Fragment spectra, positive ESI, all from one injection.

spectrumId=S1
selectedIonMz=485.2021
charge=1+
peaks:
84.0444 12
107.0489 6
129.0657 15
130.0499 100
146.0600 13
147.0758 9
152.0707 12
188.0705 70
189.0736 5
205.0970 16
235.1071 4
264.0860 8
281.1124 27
Ion C24H29N4O7+, likely [M+H]+ of C24H28N4O7; structure open. Observed at 0.8 min.
Annotated peaks: 84.0444 = C4H6NO+ | 107.0489 = C7H7O+ | 129.0657 = C5H9N2O2+ | 130.0499 = C5H8NO3+ | 146.0600 = C9H8NO+ | 147.0758 = C5H11N2O3+ | 152.0707 = C8H10NO2+ | 188.0705 = C11H10NO2+ | 205.0970 = C11H13N2O2+ | 235.1071 = C12H15N2O3+ | 264.0860 = C13H14NO5+ | 281.1124 = C13H17N2O5+

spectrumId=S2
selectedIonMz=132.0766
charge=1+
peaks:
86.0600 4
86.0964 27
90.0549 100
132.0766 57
Tentatively Creatine, CN(CC(=O)O)C(=N)N (C4H9N3O2, [M+H]+). Likely class: Carboxylic acids and derivatives. Observed at 0.8 min.
Chance of each structure for C4H9N3O2 [M+H]+: 0.64 Creatine, CN(CC(=O)O)C(=N)N | 0.36 none of these
Annotated peaks: 90.0549 = C3H8NO2+ (CH2N2 lost) | 132.0766 = C4H10N3O2+ (precursor)

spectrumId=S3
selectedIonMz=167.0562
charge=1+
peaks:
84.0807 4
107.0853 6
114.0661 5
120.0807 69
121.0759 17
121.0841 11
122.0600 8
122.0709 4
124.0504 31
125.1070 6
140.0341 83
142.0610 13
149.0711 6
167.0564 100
Ion C6H7N4O2+, likely [M+H]+ of C6H6N4O2; structure open. Observed at 0.7 min.

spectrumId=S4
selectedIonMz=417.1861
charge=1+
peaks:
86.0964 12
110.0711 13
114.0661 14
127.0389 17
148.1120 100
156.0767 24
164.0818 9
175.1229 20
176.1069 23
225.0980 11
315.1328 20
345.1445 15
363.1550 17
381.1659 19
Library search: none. Tentative formulas, best first: C19H25N6O5+ 0.15. Precursor loses 2 H2O to 381.1659, 3 H2O to 363.1550. Small ions: 156.0767 C6H10N3O2+, 148.1120 C10H14N+, 127.0389 C6H7O3+, 114.0661 C4H8N3O+, 110.0711 C5H8N3+, 86.0964 C5H12N+. Observed at 0.7 min.

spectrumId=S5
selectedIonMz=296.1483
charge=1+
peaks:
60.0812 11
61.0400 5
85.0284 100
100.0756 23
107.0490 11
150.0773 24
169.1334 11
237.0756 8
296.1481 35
Ion C15H22NO5+, likely [M+H]+ of C15H21NO5; structure open. Observed at 0.8 min.
Chance of each structure for C15H21NO5 [M+H]+: 0.26 4-hydroxyphenylacetoylcarnitine, C[N+](C)(C)CC(CC(=O)[O-])OC(=O)Cc1ccc(O)cc1 | 0.74 none of these
Annotated peaks: 60.0812 = C3H10N+ | 85.0284 = C4H5O2+ | 100.0756 = C5H10NO+ (C10H12O4 lost) | 107.0490 = C7H7O+ (C8H15NO4 lost) | 237.0756 = C12H13O5+ (C3H9N lost) | 296.1481 = C15H22NO5+ (precursor)

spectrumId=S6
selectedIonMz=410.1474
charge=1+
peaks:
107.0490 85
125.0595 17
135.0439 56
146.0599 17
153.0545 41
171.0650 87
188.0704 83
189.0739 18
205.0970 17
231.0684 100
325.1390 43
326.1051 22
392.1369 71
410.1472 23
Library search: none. Tentative formulas, best first: C18H25N3O6P+ 0.09. Precursor loses H2O to 392.1369. Small ions: 153.0545 C8H9O3+, 125.0595 C7H9O2+, 107.0490 C7H7O+. Observed at 0.8 min.

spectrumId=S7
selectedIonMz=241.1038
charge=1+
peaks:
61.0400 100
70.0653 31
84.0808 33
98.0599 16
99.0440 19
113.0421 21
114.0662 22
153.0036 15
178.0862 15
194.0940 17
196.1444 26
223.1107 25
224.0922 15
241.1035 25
Ion formula probably C7H17N2O7+. This ion alone may not settle the call. Observed at 0.8 min.
Annotated peaks: 70.0653 = C4H8N+ (C3H9NO7 lost) | 84.0808 = C5H10N+ (C2H7NO7 lost) | 98.0599 = C5H8NO+ (C2H9NO6 lost) | 99.0440 = C5H7O2+ (C2H10N2O5 lost) | 153.0036 = C3H5O7+ (C4H12N2 lost) | 241.1035 = C7H17N2O7+ (precursor)

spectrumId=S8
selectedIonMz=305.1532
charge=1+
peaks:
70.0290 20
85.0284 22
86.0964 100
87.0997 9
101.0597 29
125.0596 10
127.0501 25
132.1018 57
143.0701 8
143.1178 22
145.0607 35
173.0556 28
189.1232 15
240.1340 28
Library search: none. Tentative formulas, best first: C13H25N2O4S+ 0.20. Small ions: 173.0556 C6H9N2O4+, 145.0607 C5H9N2O3+, 143.1178 C7H15N2O+, 143.0701 C7H11O3+, 132.1018 C6H14NO2+, 127.0501 C5H7N2O2+, 125.0596 C7H9O2+, 101.0597 C5H9O2+, 86.0964 C5H12N+, 85.0284 C4H5O2+, 70.0290 C3H4NO+. Commonly read as 86.0964 (leucine or isoleucine immonium), though other structures fit. Observed at 0.8 min.

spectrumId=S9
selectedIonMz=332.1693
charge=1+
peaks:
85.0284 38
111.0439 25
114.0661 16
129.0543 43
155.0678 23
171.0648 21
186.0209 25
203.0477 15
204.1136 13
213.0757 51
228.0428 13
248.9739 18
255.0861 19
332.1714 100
Tentatively the lipid CAR 8:2;O3 (C15H25NO7, [M+H]+). Observed at 0.7 min.
Annotated peaks: 85.0284 = C4H5O2+ | 111.0439 = C6H7O2+ | 129.0543 = C6H9O3+ | 171.0648 = C8H11O4+ (C7H15NO3 lost) | 204.1136 = C13H16O2+• | 213.0757 = C10H13O5+ (C5H13NO2 lost) | 255.0861 = C12H15O6+ (C3H11NO lost) | 332.1714 = C15H26NO7+ (precursor)

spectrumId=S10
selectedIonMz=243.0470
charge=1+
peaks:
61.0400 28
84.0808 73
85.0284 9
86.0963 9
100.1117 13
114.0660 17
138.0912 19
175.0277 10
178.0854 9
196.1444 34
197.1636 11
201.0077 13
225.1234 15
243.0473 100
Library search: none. No formula scored well. Small ions: 85.0284 C4H5O2+. Observed at 0.7 min.

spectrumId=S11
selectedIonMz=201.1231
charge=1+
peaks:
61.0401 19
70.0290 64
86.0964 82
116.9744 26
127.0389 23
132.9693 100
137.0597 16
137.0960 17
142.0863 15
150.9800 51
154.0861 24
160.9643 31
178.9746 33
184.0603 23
Ion formula probably C9H17N2O3+. Observed at 0.7 min.
Annotated peaks: 70.0290 = C3H4NO+ (C6H13NO2 lost) | 86.0964 = C5H12N+ (C4H5NO3 lost) | 127.0389 = C6H7O3+ (C3H10N2 lost) | 137.0597 = C8H9O2+ (CH8N2O lost) | 142.0863 = C7H12NO2+ (C2H5NO lost) | 154.0861 = C8H12NO2+ (CH5NO lost)

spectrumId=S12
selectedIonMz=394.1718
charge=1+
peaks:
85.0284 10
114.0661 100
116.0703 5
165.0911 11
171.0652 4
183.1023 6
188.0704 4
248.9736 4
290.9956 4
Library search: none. Tentative formulas, best first: C17H24N5O6+ 0.21. Small ions: 114.0661 C4H8N3O+, 85.0284 C4H5O2+. Observed at 0.8 min.

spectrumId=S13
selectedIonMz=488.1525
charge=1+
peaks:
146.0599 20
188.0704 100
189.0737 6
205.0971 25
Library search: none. No formula scored well. Observed at 0.8 min.

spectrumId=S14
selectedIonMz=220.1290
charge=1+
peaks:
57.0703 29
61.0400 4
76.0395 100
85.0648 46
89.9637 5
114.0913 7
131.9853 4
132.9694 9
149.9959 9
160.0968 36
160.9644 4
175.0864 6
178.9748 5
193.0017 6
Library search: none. Tentative formulas, best first: C8H18N3O4+ 0.24. Small ions: 160.0968 C7H14NO3+, 114.0913 C6H12NO+, 85.0648 C5H9O+, 76.0395 C2H6NO2+, 57.0703 C4H9+. Observed at 0.8 min.

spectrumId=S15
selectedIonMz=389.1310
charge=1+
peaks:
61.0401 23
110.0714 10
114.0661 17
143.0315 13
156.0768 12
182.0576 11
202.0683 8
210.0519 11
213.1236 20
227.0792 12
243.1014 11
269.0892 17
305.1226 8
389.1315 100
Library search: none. Tentative formulas, best first: C15H17N8O5+ 0.66. If right, neutral C15H16N8O5, [M+H]+. If C15H17N8O5+: peaks explained: 269.0892 C11H9N8O+, 227.0792 C9H7N8+, 156.0768 C6H10N3O2+, 114.0661 C4H8N3O+, 110.0714 C5H8N3+. Precursor loses C6H10O5 to 227.0792. Observed at 0.7 min.

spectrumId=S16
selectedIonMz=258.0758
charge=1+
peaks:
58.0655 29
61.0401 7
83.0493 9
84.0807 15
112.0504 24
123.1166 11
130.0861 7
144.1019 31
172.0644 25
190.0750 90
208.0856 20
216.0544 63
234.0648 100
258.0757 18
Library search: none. No formula scored well. Small ions: 144.1019 C7H14NO2+, 112.0504 C4H6N3O+, 84.0807 C5H10N+, 83.0493 C5H7O+, 58.0655 C3H8N+. Observed at 0.8 min.

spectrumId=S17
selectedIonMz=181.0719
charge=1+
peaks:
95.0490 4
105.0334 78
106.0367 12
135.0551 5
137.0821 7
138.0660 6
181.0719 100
Ion formula C7H9N4O2+; adduct and structure open. Observed at 0.7 min.

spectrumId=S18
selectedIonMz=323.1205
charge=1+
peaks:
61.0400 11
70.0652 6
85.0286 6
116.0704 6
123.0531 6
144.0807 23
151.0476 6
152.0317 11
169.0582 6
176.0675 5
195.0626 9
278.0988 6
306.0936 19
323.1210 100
Ion C13H20N2NaO6+, likely [M+Na]+ of C13H20N2O6; structure open. A better scan would help confirm this. Observed at 0.8 min.
Annotated peaks: 70.0652 = C4H8N+ | 85.0286 = C4H5O2+ | 116.0704 = C5H10NO2+ | 123.0531 = C4H8N2NaO+ | 144.0807 = C10H10N+ (C3H10NNaO6 lost) | 151.0476 = C5H8N2NaO2+ (C8H12O4 lost) | 152.0317 = C5H7NNaO3+ (C8H13NO3 lost) | 169.0582 = C5H10N2NaO3+ (C8H10O3 lost) | 176.0675 = C8H11NNaO2+ (C5H9NO4 lost) | 195.0626 = C8H12NaO4+ (C5H8N2O2 lost) | 278.0988 = C12H17NNaO5+ (CH3NO lost) | 306.0936 = C13H17NNaO6+ (NH3 lost) | 323.1210 = C13H20N2NaO6+ (precursor)

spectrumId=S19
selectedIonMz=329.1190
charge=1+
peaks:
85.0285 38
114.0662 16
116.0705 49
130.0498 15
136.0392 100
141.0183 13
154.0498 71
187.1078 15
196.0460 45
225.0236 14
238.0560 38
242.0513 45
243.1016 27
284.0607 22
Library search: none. No formula scored well. Precursor loses C2H7N to 284.0607, C3H9NO2 to 238.0560. Small ions: 130.0498 C5H8NO3+, 116.0705 C5H10NO2+, 114.0662 C4H8N3O+, 85.0285 C4H5O2+. Observed at 0.8 min.

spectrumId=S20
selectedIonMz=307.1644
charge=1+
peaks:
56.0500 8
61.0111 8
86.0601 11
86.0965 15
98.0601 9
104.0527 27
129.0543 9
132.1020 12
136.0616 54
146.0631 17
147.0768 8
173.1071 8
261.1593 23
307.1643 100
Ion formula probably C16H23N2O4+. A better scan would help confirm this. Observed at 0.7 min.

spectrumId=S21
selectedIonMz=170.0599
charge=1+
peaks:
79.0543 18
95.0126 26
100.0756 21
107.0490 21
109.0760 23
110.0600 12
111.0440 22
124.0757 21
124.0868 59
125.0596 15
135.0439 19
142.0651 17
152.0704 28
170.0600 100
Ion formula C11H8NO+; adduct and structure open. This ion alone may not settle the call. Observed at 0.8 min.

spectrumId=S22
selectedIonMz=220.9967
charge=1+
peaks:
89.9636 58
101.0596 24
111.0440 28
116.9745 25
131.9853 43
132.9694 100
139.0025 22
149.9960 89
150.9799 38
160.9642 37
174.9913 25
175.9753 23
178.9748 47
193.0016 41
Reads as iron adduct ion (FeC3H9N4O4+). Observed at 0.8 min.

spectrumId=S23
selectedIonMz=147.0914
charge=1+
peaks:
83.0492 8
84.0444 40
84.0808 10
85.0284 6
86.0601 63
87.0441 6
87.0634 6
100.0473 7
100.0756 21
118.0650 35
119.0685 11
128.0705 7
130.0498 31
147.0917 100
Ion formula probably C9H11N2+. A better scan would help confirm this. Observed at 0.8 min.

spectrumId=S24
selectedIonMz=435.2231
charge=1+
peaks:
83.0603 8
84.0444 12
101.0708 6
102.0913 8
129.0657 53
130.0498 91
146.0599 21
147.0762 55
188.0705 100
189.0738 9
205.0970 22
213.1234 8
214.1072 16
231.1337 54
Ion formula probably C21H31N4O6+. Observed at 0.8 min.
Annotated peaks: 83.0603 = C4H7N2+ | 84.0444 = C4H6NO+ | 101.0708 = C4H9N2O+ | 102.0913 = C5H12NO+ | 129.0657 = C5H9N2O2+ | 130.0498 = C5H8NO3+ | 146.0599 = C9H8NO+ | 147.0762 = C5H11N2O3+ | 188.0705 = C11H10NO2+ | 205.0970 = C11H13N2O2+ | 213.1234 = C10H17N2O3+ | 214.1072 = C10H16NO4+ | 231.1337 = C10H19N2O4+

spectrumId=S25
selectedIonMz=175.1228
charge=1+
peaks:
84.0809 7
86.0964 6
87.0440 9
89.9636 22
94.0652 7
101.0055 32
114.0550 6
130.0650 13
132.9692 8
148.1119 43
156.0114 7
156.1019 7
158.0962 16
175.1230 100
Ion formula C11H15N2+; adduct and structure open. A better scan would help confirm this. Observed at 0.7 min.

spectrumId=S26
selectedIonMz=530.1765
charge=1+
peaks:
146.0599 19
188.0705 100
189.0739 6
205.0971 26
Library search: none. Tentative formulas, best first: C25H28N3O10+ 0.11. Observed at 0.8 min.

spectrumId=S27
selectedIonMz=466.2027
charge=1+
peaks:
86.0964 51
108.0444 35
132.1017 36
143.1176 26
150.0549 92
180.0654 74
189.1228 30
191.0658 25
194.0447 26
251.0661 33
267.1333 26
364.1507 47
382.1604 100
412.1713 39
Ion C18H32N3O11+, likely [M+H]+ of C18H31N3O11; structure open. Likely class: Carboxylic acids and derivatives. Observed at 0.7 min.
Annotated peaks: 86.0964 = C5H12N+ | 108.0444 = C6H6NO+ | 132.1017 = C6H14NO2+ | 143.1176 = C7H15N2O+ | 150.0549 = C8H8NO2+ | 180.0654 = C9H10NO3+ | 189.1228 = C8H17N2O3+ | 191.0658 = C6H11N2O5+ | 194.0447 = C9H8NO4+ | 251.0661 = C11H11N2O5+ | 267.1333 = C13H19N2O4+ (C5H13NO7 lost) | 364.1507 = C17H22N3O6+ (CH10O5 lost) | 382.1604 = C17H24N3O7+ (CH8O4 lost) | 412.1713 = C18H26N3O8+ (3 H2O lost)

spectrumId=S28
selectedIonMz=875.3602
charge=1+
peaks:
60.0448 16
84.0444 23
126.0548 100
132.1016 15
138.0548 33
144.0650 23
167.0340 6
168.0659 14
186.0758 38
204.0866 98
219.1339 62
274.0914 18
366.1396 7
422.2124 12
Ion formula probably C34H59N4O22+. Observed at 0.7 min.
Annotated peaks: 60.0448 = C2H6NO+ | 84.0444 = C4H6NO+ | 126.0548 = C6H8NO2+ | 132.1016 = C6H14NO2+ | 138.0548 = C7H8NO2+ | 144.0650 = C6H10NO3+ | 167.0340 = C8H7O4+ | 168.0659 = C8H10NO3+ | 186.0758 = C8H12NO4+ | 204.0866 = C8H14NO5+ | 219.1339 = C9H19N2O4+ | 274.0914 = C11H16NO7+ | 366.1396 = C14H24NO10+

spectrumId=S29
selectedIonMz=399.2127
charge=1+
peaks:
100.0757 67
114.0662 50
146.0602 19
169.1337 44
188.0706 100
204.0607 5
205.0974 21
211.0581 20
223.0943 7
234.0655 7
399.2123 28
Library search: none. No formula scored well. Small ions: 169.1337 C9H17N2O+, 114.0662 C4H8N3O+, 100.0757 C5H10NO+. Observed at 0.9 min.

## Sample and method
Source: Homo sapiens
MS platform: Q Exactive
Study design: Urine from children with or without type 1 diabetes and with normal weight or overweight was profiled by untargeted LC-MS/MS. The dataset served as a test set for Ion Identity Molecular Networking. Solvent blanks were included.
Material: urine
Method: C18 RP-UHPLC, positive mode, Q Exactive
Dataset: IIN - Seed Urine Data
Tags: Urine, Diabetes, Human
Accession: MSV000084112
